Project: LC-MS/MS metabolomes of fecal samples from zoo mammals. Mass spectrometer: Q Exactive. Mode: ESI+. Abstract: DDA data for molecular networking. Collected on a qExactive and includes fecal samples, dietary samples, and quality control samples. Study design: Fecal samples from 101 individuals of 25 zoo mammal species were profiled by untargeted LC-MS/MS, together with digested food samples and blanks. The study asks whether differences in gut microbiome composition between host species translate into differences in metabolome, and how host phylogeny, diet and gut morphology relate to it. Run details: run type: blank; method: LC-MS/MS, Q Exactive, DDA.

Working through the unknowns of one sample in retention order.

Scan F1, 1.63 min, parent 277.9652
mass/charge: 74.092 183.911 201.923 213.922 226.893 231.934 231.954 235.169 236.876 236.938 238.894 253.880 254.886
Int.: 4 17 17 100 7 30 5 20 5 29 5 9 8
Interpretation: Likely inorganic or metal-containing ion. (p = 0.80)

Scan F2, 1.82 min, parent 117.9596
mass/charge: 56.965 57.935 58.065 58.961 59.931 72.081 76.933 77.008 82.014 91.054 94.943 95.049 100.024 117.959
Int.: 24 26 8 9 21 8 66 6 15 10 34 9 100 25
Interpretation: Unknown.

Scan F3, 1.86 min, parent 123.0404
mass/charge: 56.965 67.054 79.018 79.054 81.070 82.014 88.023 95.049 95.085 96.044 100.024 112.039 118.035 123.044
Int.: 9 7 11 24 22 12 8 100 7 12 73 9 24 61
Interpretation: Likely magnesium adduct ion: MgC4H7N2O+. This scan alone may not settle the call. (p = 0.90)

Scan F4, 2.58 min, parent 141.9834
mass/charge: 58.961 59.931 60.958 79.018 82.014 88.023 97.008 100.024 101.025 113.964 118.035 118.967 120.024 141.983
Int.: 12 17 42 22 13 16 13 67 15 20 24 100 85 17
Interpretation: Unknown.

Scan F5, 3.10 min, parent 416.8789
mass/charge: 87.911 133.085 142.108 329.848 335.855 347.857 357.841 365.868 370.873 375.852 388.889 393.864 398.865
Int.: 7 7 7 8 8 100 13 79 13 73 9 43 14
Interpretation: Likely inorganic or metal-containing ion. (p = 0.80)

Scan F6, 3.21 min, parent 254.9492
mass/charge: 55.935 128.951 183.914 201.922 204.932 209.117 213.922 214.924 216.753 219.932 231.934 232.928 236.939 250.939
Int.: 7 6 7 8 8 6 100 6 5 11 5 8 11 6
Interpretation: Likely inorganic or metal-containing ion. (p = 0.80)

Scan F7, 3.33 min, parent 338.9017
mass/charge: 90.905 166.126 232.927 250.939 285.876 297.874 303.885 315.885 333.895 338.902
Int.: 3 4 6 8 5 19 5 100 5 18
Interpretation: Likely inorganic or metal-containing ion. (p = 0.80)

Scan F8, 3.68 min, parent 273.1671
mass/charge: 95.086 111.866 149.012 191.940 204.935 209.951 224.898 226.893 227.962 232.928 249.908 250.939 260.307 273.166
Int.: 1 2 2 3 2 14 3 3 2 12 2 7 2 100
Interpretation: The ion is C12H26NaO5+. Another ion of the same compound would help confirm this.

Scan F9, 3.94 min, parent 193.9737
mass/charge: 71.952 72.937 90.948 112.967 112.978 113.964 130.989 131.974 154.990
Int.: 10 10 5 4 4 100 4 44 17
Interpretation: Likely inorganic or metal-containing ion. (p = 0.80)

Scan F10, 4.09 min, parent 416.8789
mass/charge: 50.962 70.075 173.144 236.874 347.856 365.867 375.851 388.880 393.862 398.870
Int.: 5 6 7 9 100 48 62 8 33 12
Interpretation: Likely inorganic or metal-containing ion. (p = 0.80)

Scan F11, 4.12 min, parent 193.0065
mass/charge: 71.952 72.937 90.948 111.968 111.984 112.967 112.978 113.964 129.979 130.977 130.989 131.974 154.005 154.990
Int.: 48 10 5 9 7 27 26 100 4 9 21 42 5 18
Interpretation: Likely inorganic or metal-containing ion. (p = 0.80)

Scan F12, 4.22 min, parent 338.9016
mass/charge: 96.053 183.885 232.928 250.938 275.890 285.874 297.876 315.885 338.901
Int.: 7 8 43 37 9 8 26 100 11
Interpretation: Likely inorganic or metal-containing ion. (p = 0.80)

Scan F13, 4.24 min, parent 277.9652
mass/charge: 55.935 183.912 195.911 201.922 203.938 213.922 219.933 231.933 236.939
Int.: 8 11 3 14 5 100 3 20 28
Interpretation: Likely inorganic or metal-containing ion. (p = 0.80)

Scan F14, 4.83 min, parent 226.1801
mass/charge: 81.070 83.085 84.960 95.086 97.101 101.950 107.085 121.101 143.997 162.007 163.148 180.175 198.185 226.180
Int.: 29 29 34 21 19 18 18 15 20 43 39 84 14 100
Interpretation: Best ion formula, uncertain: C13H24NO2+. (p = 0.80).
Peak formulas, by exact mass: 81.070: C6H9+; 83.085: C6H11+; 95.086: C7H11+; 97.101: C7H13+; 107.085: C8H11+; 121.101: C9H13+; 163.148: C12H19+; 180.175: C12H22N+; 198.185: C12H24NO+; 226.180: C13H24NO2+ (precursor)

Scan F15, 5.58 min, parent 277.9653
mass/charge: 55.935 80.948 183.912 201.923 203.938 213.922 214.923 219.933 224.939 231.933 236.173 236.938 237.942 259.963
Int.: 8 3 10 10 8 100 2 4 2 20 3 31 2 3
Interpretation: Likely inorganic or metal-containing ion. (p = 0.80)

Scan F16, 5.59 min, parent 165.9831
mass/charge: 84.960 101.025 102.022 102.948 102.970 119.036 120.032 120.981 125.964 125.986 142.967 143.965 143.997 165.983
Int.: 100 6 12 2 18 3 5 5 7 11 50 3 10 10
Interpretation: Likely inorganic or metal-containing ion. (p = 0.80)

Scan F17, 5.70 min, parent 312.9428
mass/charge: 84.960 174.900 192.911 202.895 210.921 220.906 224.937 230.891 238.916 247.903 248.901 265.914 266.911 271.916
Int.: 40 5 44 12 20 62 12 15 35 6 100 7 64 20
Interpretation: Likely inorganic or metal-containing ion. (p = 0.80)

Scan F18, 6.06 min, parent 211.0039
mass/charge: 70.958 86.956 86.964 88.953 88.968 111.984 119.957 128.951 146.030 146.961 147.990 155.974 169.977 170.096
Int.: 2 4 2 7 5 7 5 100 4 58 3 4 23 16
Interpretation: Likely inorganic or metal-containing ion. (p = 0.80)

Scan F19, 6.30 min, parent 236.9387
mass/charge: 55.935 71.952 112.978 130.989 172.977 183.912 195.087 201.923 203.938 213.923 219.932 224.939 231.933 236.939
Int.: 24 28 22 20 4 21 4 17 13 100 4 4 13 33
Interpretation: Likely inorganic or metal-containing ion. (p = 0.80)

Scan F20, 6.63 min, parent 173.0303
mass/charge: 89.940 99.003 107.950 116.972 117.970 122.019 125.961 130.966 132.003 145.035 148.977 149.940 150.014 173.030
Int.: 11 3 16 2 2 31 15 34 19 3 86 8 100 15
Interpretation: Likely inorganic or metal-containing ion. (p = 0.80)

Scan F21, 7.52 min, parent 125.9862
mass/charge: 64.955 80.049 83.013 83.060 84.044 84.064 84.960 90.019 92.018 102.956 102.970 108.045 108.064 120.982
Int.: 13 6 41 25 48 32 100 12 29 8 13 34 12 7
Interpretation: Likely inorganic or metal-containing ion. This scan alone may not settle the call. (p = 0.78)

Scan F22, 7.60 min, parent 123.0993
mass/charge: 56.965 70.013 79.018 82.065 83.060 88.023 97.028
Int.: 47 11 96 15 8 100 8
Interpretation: Unknown.

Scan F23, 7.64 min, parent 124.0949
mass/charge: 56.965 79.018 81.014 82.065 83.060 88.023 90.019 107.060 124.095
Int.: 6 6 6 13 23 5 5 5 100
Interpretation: No annotation.

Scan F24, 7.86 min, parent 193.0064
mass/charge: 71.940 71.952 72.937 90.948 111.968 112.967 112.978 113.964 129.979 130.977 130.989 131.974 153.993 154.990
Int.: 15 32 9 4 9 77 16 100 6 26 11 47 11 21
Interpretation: Likely inorganic or metal-containing ion. (p = 0.80)

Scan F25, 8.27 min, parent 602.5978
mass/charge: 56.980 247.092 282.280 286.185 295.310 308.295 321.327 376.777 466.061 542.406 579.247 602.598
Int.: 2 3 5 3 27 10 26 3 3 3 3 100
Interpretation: Best ion formula, uncertain: C39H76N3O+. (p = 0.62).
Peak formulas, by exact mass: 282.280: C18H36NO+; 295.310: C19H39N2+; 308.295: C20H38NO+; 321.327: C21H41N2+; 602.598: C39H76N3O+ (precursor)
Ranked candidates for C39H75N3O [M+H]+: CCCCCCCCC=CCCCCCCCC(=O)NC(C)N1CCN=C1CCCCCCCCCCCCCCCC (in silico) (0.19); something else (0.81)

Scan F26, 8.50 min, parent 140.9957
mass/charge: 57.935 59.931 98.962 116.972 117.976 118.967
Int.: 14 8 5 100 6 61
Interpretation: Likely inorganic or metal-containing ion. (p = 0.80)

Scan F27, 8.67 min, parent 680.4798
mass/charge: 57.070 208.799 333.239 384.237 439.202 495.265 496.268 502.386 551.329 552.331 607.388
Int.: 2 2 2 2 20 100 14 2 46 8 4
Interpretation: [M+NH4]+ of C42H63O4P; a weak lead is Tris(2,4-di-tert-butylphenyl)phosphate, CC(C)(C)c1ccc(OP(=O)(Oc2ccc(C(C)(C)C)cc2C(C)(C)C)Oc2ccc(C(C)(C)C)cc2C(C)(C)C)c(C(C)(C)C)c1 or something close to it. (p = 0.65).
Peak formulas, by exact mass: 439.202: C26H32O4P+; 495.265: C30H40O4P+; 551.329: C34H48O4P+
Ranked candidates for C42H63O4P [M+NH4]+: Tris(2,4-di-tert-butylphenyl)phosphate, CC(C)(C)c1ccc(OP(=O)(Oc2ccc(C(C)(C)C)cc2C(C)(C)C)Oc2ccc(C(C)(C)C)cc2C(C)(C)C)c(C(C)(C)C)c1 (0.22); tris(3,5-ditert-butylphenyl) phosphate, CC(C)(C)c1cc(OP(=O)(Oc2cc(C(C)(C)C)cc(C(C)(C)C)c2)Oc2cc(C(C)(C)C)cc(C(C)(C)C)c2)cc(C(C)(C)C)c1 (0.05); something else (0.73)

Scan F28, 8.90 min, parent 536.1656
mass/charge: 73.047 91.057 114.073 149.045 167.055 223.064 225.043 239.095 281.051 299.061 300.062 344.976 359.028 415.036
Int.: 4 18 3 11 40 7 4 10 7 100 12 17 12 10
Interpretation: Likely siloxane background ion. (p = 0.95)

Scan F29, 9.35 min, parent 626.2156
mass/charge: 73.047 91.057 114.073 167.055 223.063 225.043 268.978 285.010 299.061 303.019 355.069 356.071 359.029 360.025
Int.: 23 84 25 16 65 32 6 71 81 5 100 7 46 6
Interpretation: Likely siloxane background ion. (p = 0.95)
